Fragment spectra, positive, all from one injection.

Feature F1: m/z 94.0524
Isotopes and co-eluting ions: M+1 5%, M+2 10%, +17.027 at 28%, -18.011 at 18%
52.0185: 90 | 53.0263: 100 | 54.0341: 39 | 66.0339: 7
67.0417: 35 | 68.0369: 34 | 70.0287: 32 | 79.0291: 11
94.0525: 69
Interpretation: Precursor loses HCN to 67.0417. Small ions: 79.0291 C4H3N2+, 66.0339 C4H4N+, 54.0341 C3H4N+, 52.0185 C3H2N+. Formula: undetermined. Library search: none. RT = 2.3 min

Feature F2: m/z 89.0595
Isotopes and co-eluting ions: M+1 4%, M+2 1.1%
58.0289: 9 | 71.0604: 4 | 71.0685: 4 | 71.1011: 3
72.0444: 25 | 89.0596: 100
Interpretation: Ion formula probably C4H9O2+. Another ion of the same compound would help confirm this. RT = 2.1 min

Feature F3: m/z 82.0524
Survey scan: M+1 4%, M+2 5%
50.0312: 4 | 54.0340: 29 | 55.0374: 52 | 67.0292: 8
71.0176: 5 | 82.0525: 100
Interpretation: Small ions: 67.0292 C3H3N2+, 54.0340 C3H4N+. Formula: undetermined. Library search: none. RT = 1.9 min

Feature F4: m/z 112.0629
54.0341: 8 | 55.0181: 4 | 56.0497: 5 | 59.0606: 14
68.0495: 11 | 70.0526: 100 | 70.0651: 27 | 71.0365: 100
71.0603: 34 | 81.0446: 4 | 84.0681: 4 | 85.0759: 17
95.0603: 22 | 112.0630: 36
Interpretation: Precursor loses C2H2O to 70.0526. Small ions: 95.0603 C5H7N2+, 71.0603 C3H7N2+, 70.0651 C4H8N+, 68.0495 C4H6N+, 59.0606 C2H7N2+, 56.0497 C3H6N+, 54.0341 C3H4N+. Often a marker: 70.0651 (proline immonium); isomers are possible. Formula: undetermined. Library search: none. The spectrum may be mixed. RT = 1.9 min

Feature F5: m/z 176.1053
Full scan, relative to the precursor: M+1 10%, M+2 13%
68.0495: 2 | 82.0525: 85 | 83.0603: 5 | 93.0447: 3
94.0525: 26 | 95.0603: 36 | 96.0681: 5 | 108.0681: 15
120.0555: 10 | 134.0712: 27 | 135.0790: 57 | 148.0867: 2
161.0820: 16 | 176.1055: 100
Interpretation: Small ions: 161.0820 C8H9N4+, 134.0712 C7H8N3+, 120.0555 C6H6N3+. Formula: undetermined. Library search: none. RT = 2.2 min

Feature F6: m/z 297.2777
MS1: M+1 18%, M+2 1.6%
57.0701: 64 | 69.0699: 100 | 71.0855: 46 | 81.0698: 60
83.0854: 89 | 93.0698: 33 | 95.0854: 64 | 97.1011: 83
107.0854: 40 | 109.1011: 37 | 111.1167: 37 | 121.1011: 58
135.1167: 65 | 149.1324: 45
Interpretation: A weak lead: FA 18:1 methyl ester, C19H36O2, [M+H]+. RT = 2.2 min.
Assigned peaks: 149.1324: C11H17+; 135.1167: C10H15+; 121.1011: C9H13+; 111.1167: C8H15+; 109.1011: C8H13+; 107.0854: C8H11+; 97.1011: C7H13+; 95.0854: C7H11+; 93.0698: C7H9+; 83.0854: C6H11+; 81.0698: C6H9+; 71.0855: C5H11+; 69.0699: C5H9+; 57.0701: C4H9+

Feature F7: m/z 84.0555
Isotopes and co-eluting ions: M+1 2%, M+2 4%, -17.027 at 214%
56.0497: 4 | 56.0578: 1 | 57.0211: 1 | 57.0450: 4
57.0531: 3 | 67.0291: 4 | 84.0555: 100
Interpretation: The ion is C3H6N3+. This scan alone may not settle the call. RT = 2.2 min

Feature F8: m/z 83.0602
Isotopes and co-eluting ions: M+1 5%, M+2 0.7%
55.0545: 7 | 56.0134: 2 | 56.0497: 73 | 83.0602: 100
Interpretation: Likely formula C4H6N2 ([M+H]+, ion C4H7N2+). RT = 2.5 min.
Ranked candidates for C4H6N2 [M+H]+: Fomepizole, Cc1cn[nH]c1: 0.16; 1-Methylimidazole, Cn1ccnc1: 0.09; 4-methylimidazole, Cc1cnc[nH]1: 0.07; other: 0.68
Assigned peaks: 83.0602: C4H7N2+ (precursor); 56.0497: C3H6N+ loss of HCN

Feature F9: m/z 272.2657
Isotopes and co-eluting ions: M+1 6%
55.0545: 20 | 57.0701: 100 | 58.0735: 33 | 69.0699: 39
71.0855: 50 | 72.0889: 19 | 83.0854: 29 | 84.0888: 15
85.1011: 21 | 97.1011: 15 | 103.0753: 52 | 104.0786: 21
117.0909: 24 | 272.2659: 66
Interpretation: Likely formula C17H34O2 ([M+H]+, ion C17H35O2+). Class: Fatty Acyls. The selected precursor is its M+1 isotope peak. RT = 2.7 min

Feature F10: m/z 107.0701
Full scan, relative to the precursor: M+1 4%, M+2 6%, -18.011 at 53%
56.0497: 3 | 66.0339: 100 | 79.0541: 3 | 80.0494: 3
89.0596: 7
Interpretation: The ion is C4H11O3+. Much of the strong signal is not assigned to this ion. RT = 2.4 min

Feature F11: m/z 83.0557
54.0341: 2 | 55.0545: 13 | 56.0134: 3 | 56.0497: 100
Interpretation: Formula: undetermined. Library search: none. The spectrum may be mixed. RT = 2.0 min

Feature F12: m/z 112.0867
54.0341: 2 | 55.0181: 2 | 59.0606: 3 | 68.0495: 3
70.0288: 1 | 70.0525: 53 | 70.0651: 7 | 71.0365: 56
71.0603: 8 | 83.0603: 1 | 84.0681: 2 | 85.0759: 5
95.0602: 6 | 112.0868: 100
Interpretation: Likely formula C5H9N3 ([M+H]+, ion C5H10N3+). The spectrum may be mixed. RT = 1.9 min.
Assigned peaks: 112.0868: C5H10N3+ (precursor); 95.0602: C5H7N2+ loss of NH3; 85.0759: C4H9N2+ loss of HCN; 71.0603: C3H7N2+ loss of C2H3N; 70.0651: C4H8N+ loss of CH2N2; 68.0495: C4H6N+ loss of CH4N2; 59.0606: C2H7N2+ loss of C3H3N

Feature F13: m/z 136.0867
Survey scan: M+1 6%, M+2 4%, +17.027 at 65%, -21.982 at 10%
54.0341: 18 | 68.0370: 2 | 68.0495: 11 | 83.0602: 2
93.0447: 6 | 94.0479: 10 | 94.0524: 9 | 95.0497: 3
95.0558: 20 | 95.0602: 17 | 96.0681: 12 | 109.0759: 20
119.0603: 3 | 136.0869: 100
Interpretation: The ion is C7H10N3+. RT = 2.0 min.
Assigned peaks: 136.0869: C7H10N3+ (precursor); 119.0603: C7H7N2+ loss of NH3; 109.0759: C6H9N2+ loss of HCN; 95.0602: C5H7N2+ loss of C2H3N; 94.0524: C5H6N2+•; 93.0447: C5H5N2+ loss of C2H5N; 83.0602: C4H7N2+ loss of C3H3N; 68.0495: C4H6N+ loss of C3H4N2; 54.0341: C3H4N+ loss of C4H6N2

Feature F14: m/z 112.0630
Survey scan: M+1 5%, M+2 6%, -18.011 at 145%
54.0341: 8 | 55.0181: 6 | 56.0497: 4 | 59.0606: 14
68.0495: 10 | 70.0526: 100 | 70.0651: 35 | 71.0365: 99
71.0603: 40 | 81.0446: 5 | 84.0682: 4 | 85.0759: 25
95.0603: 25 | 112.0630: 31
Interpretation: Precursor loses C2H2O to 70.0526. Small ions: 95.0603 C5H7N2+, 71.0603 C3H7N2+, 70.0651 C4H8N+, 68.0495 C4H6N+, 59.0606 C2H7N2+, 55.0181 C3H3O+, 54.0341 C3H4N+. Often a marker: 70.0651 (proline immonium); isomers are possible. Formula: undetermined. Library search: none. RT = 2.7 min

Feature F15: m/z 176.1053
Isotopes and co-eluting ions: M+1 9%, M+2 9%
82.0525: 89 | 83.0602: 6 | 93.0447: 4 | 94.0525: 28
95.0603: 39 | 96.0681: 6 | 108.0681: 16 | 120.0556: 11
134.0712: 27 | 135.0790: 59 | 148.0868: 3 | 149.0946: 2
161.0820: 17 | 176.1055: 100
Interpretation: Small ions: 161.0820 C8H9N4+, 134.0712 C7H8N3+, 120.0556 C6H6N3+. Formula: undetermined. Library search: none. RT = 2.6 min

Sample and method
Organism or sample type: Mus musculus
MS platform: Thermo Exactive Plus Orbitrap
Time: 9 h
Treatment: cystine starvation plus LPS
Material: bone marrow-derived macrophages
Method: HILIC, positive mode
Genotype: wild type
Run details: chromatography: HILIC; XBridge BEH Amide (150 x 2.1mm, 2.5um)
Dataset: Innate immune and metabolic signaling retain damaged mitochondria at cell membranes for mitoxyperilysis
